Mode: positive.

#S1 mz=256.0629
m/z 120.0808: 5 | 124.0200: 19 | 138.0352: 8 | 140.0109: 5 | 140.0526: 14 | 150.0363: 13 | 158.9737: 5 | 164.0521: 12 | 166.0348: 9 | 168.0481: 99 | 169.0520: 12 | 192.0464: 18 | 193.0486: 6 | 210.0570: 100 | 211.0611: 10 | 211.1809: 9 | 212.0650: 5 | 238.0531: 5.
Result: Ion C11H14NO4S+, likely [M+H]+ of C11H13NO4S; structure open. Confidence 0.76. RT = 2.8 min.
Peak assignments: m/z 238.0531 C11H12NO3S+ (loss of H2O); m/z 210.0570 C10H12NO2S+ (loss of CH2O2); m/z 192.0464 C10H10NOS+ (loss of CH2O2 + H2O); m/z 168.0481 C8H10NOS+ (loss of C3H4O3); m/z 164.0521 C9H10NS+ (loss of C2H4O4); m/z 158.9737 C5H3O4S+ (loss of C6H11N); m/z 150.0363 C8H8NS+; m/z 140.0526 C7H10NS+; m/z 120.0808 C8H10N+

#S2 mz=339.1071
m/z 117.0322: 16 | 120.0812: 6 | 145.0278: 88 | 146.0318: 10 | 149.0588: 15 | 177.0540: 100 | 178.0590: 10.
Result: Tentative composition C16H19O8+. The call may need more than this one scan. Confidence 0.69. RT = 3.0 min.
Peak assignments: m/z 177.0540 C10H9O3+; m/z 149.0588 C9H9O2+; m/z 145.0278 C9H5O2+; m/z 117.0322 C8H5O+

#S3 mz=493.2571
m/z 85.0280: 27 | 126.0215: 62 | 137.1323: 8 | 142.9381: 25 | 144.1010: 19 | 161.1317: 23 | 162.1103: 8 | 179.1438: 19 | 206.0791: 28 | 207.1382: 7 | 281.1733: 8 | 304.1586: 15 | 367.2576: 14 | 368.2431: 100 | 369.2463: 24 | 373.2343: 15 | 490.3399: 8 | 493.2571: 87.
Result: Small ions: 161.1317 C12H17+, 137.1323 C10H17+, 85.0280 C4H5O2+. RT = 3.7 min

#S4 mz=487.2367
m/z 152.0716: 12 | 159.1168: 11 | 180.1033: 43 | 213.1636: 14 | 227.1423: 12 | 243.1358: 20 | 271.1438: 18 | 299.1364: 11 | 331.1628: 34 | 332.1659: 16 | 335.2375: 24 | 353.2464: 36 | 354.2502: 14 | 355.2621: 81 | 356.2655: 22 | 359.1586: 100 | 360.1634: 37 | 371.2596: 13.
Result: Small ions: 159.1168 C12H15+. RT = 4.5 min

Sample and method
Organism: Acinonyx jubatus
Instrument: maXis
Preparation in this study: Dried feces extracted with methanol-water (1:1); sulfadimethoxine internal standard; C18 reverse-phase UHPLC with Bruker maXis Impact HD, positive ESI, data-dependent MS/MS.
Treatment: original diet (Special Beef)
Health: healthy
Material: feces
Method: C18 positive ESI maXis
Study: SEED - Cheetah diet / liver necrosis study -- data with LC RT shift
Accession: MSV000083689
